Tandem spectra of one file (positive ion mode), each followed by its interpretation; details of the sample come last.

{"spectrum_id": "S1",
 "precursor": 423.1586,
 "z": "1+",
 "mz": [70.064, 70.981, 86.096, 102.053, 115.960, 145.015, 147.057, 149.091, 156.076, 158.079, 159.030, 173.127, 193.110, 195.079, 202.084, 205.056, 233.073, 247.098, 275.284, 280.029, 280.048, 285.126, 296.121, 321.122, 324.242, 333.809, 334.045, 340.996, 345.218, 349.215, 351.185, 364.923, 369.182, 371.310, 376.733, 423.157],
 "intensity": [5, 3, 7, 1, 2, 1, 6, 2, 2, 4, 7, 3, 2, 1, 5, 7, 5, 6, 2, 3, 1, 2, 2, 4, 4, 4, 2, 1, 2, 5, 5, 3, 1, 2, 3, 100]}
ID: Low-mass fragments fit 156.076 C6H10N3O2+, 149.091 C5H13N2O3+, 86.096 C5H12N+. No confident formula. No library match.

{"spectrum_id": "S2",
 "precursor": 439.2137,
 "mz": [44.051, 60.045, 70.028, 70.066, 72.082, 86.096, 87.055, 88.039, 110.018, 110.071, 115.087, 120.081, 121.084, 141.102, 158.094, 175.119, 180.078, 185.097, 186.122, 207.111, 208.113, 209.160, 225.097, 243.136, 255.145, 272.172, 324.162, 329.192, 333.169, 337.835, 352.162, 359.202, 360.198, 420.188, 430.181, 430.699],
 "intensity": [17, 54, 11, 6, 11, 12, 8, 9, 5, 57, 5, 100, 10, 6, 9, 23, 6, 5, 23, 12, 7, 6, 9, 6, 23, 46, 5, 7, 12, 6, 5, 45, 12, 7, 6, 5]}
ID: Low-mass fragments fit 120.081 C8H10N+, 110.071 C5H8N3+, 88.039 C3H6NO2+, 87.055 C3H7N2O+, 86.096 C5H12N+, 70.066 C4H8N+, 70.028 C3H4NO+, 60.045 C2H6NO+. No confident formula. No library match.

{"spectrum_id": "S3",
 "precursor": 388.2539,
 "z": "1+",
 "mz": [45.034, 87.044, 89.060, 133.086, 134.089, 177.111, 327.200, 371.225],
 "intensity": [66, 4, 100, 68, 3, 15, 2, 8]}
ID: [M+NH4]+ of C16H34O9, probably Octaethylene glycol, OCCOCCOCCOCCOCCOCCOCCOCCO. (p = 0.87).
Candidates for C16H34O9 [M+NH4]+, with the chance of each: 87% Octaethylene glycol, OCCOCCOCCOCCOCCOCCOCCOCCO | 13% none of these
Peaks: m/z 371.225 C16H35O9+ (loss of NH3) | m/z 177.111 C8H17O4+ | m/z 133.086 C6H13O3+ | m/z 89.060 C4H9O2+ | m/z 45.034 C2H5O+

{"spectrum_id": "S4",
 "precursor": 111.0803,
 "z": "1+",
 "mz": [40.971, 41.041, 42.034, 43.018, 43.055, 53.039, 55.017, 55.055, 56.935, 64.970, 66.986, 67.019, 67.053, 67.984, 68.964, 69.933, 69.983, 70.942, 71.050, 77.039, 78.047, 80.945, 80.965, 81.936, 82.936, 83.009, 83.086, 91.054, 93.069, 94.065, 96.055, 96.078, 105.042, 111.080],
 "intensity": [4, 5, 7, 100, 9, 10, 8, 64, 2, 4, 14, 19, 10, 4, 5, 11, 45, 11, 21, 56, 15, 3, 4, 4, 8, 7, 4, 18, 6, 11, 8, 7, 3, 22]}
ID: Ion formula probably C7H11O+. The call may need more than this one scan. (p = 0.81).
Peaks: m/z 111.080 C7H11O+ (precursor) | m/z 93.069 C7H9+ (loss of H2O) | m/z 83.086 C6H11+ (loss of CO) | m/z 78.047 C6H6+• | m/z 77.039 C6H5+ (loss of CH6O) | m/z 55.055 C4H7+ (loss of C3H4O) | m/z 55.017 C3H3O+ (loss of C4H8) | m/z 53.039 C4H5+ (loss of C3H6O) | m/z 43.055 C3H7+ (loss of C4H4O) | m/z 43.018 C2H3O+ (loss of C5H8)

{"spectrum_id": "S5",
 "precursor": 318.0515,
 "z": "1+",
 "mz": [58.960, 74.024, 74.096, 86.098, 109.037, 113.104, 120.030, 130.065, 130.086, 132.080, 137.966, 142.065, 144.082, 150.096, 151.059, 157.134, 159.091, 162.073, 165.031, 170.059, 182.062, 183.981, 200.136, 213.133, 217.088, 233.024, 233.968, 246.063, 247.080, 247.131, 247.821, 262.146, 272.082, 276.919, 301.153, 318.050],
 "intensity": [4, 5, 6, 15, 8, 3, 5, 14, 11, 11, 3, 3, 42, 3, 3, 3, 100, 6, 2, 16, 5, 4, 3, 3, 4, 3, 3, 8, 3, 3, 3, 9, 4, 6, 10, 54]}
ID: [M+Na]+ of C12H13N3O4S, probably Acetyl-sulfamethoxazole, CC(=O)Nc1ccc(S(=O)(=O)Nc2cc(C)on2)cc1. Likely class: Benzene and substituted derivatives. This ion alone may not settle the call. (p = 0.88).
Peaks: m/z 318.050 C12H13N3NaO4S+ (precursor) | m/z 182.062 C9H12NOS+ | m/z 159.091 C10H11N2+ | m/z 132.080 C9H10N+ | m/z 130.065 C9H8N+ | m/z 120.030 C3H6NO4+ | m/z 109.037 C3H6N2NaO+ | m/z 74.024 C2H4NO2+

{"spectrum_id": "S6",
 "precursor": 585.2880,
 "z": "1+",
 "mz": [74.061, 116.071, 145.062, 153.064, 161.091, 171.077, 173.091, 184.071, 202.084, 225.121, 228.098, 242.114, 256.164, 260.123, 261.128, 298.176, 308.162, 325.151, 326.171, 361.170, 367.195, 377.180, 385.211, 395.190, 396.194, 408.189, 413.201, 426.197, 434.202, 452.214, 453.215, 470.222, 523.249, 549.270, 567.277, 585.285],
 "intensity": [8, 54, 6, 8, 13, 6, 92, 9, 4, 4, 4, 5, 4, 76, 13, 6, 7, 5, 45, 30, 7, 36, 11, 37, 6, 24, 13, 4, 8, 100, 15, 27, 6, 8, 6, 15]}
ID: Ion formula probably C25H41N6O10+. (p = 0.58).
Peaks: m/z 585.285 C25H41N6O10+ (precursor) | m/z 567.277 C25H39N6O9+ (loss of H2O) | m/z 523.249 C23H35N6O8+ (loss of C2H6O2) | m/z 470.222 C20H32N5O8+ | m/z 452.214 C20H30N5O7+ | m/z 426.197 C18H28N5O7+ | m/z 413.201 C18H29N4O7+ | m/z 385.211 C22H29N2O4+ | m/z 361.170 C14H25N4O7+ | m/z 326.171 C15H24N3O5+ | m/z 325.151 C14H21N4O5+ | m/z 298.176 C14H24N3O4+ | m/z 260.123 C10H18N3O5+ | m/z 242.114 C10H16N3O4+ | m/z 184.071 C7H10N3O3+ | m/z 173.091 C7H13N2O3+ | m/z 171.077 C7H11N2O3+ | m/z 161.091 C6H13N2O3+ | m/z 116.071 C5H10NO2+ | m/z 74.061 C3H8NO+

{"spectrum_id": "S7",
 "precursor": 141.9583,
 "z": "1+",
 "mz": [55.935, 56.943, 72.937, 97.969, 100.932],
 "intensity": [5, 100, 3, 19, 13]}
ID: Likely inorganic or metal-containing ion. (p = 0.80).

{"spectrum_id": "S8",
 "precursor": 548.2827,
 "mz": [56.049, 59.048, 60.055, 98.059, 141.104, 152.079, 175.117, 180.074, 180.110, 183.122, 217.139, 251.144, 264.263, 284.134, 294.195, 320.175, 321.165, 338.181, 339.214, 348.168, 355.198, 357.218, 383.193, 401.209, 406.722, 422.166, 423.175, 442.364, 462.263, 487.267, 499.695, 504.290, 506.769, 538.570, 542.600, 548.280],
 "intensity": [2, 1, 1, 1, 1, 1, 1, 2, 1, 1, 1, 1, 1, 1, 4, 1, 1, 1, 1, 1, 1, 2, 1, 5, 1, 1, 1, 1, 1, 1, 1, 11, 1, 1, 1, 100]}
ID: Low-mass fragments fit 59.048 C3H7O+, 56.049 C3H6N+. No confident formula. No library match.

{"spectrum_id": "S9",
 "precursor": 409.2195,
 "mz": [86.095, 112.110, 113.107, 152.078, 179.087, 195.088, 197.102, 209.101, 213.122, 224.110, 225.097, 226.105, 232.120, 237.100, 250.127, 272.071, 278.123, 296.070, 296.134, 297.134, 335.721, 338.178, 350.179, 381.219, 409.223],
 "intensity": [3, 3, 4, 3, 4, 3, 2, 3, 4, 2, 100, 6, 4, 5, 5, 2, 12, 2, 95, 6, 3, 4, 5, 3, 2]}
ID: Ion formula probably C18H29N6O5+. (p = 0.54).
Peaks: m/z 409.223 C18H29N6O5+ (precursor) | m/z 297.134 C16H17N4O2+ | m/z 296.134 C12H18N5O4+ | m/z 278.123 C12H16N5O3+ | m/z 225.097 C9H13N4O3+

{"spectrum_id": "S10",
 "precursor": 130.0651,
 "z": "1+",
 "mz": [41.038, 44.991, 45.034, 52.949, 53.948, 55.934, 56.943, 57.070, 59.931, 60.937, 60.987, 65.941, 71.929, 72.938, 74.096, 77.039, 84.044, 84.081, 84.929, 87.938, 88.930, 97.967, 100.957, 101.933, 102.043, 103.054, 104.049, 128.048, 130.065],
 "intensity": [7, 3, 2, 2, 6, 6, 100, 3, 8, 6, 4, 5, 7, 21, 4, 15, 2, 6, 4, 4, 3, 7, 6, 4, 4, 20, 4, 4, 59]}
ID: Ion formula probably C9H8N+. The call may need more than this one scan. Some main peaks are unassigned, so the spectrum may be mixed.

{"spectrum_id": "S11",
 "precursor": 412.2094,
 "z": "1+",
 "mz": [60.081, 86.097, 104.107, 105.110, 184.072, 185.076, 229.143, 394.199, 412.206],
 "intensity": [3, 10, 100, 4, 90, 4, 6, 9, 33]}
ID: Tentatively the lipid LPC 9:1;O (C17H34NO8P, [M+H]+). (p = 0.75).
Peaks: m/z 412.206 C17H35NO8P+ (precursor) | m/z 394.199 C17H33NO7P+ (loss of H2O) | m/z 229.143 C12H21O4+ | m/z 184.072 C5H15NO4P+ | m/z 104.107 C5H14NO+ | m/z 86.097 C5H12N+

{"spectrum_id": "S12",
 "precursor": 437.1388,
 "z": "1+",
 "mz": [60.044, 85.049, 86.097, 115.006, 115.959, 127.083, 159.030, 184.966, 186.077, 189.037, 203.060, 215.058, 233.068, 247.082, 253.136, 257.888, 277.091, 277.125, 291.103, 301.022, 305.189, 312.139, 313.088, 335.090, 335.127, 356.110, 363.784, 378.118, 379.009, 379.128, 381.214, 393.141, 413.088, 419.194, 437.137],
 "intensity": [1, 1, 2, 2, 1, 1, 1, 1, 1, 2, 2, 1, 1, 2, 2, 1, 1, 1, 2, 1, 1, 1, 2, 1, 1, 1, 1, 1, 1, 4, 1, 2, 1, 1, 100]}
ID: Low-mass fragments fit 86.097 C5H12N+, 60.044 C2H6NO+. No confident formula. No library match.

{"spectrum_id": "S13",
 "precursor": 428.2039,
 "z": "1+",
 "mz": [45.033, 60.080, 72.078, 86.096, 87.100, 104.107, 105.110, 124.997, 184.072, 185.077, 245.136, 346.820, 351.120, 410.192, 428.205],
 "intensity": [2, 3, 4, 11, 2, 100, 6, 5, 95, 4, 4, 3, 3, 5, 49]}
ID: Likely the lipid LPC 9:1;O2 (C17H34NO9P, [M+H]+). (p = 0.76).
Peaks: m/z 428.205 C17H35NO9P+ (precursor) | m/z 410.192 C17H33NO8P+ (loss of H2O) | m/z 184.072 C5H15NO4P+ | m/z 104.107 C5H14NO+ | m/z 86.096 C5H12N+

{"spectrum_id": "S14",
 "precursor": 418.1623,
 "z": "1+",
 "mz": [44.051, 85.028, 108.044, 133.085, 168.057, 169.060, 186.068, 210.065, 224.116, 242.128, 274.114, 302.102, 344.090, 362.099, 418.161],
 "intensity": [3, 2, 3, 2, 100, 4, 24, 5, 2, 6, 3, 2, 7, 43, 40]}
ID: [M+H]+ of C19H28ClNO7; probably CC(NC(C)(C)C)C(OC1OC(C(=O)O)C(O)C(O)C1O)c1cccc(Cl)c1 or a near isomer. Likely class: Organooxygen compounds. (p = 0.72).
Candidates for C19H28ClNO7 [M+H]+, with the chance of each: 72% CC(NC(C)(C)C)C(OC1OC(C(=O)O)C(O)C(O)C1O)c1cccc(Cl)c1 | 9% CC(C(O)c1cccc(Cl)c1)N(C1OC(C(=O)O)C(O)C(O)C1O)C(C)(C)C | 19% none of these
Peaks: m/z 418.161 C19H29ClNO7+ (precursor) | m/z 362.099 C15H21ClNO7+ (loss of C4H8) | m/z 344.090 C15H19ClNO6+ (loss of C4H10O) | m/z 186.068 C9H13ClNO+ | m/z 168.057 C9H11ClN+

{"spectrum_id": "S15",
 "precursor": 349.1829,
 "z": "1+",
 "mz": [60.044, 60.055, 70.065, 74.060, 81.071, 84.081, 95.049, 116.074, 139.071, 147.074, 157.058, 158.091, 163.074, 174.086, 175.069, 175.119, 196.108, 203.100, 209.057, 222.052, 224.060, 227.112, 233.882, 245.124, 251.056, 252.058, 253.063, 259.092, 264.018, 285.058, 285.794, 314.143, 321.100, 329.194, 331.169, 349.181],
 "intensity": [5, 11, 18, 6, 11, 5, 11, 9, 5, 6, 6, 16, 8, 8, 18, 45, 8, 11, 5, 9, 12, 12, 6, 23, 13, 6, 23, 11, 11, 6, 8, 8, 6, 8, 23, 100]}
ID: Low-mass fragments fit 158.091 C6H12N3O2+, 95.049 C6H7O+, 74.060 C3H8NO+, 70.065 C4H8N+, 60.044 C2H6NO+. No confident formula. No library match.

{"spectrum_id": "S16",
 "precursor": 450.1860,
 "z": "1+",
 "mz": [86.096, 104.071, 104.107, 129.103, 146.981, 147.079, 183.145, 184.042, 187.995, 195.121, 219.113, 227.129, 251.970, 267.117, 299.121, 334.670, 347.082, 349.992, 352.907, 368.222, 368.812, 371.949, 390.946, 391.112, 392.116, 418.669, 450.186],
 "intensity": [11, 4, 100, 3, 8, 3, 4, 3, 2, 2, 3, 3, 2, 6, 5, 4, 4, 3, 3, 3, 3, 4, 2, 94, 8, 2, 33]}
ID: Tentatively the lipid LPC 9:1;O2 (C17H34NO9P, [M+Na]+). (p = 0.51).
Peaks: m/z 450.186 C17H34NNaO9P+ (precursor) | m/z 391.112 C14H25NaO9P+ (loss of C3H9N) | m/z 146.981 C2H5NaO4P+ | m/z 104.107 C5H14NO+ | m/z 86.096 C5H12N+

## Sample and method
Source: Homo sapiens
MS platform: 6545 Q-TOF LC/MS
Study: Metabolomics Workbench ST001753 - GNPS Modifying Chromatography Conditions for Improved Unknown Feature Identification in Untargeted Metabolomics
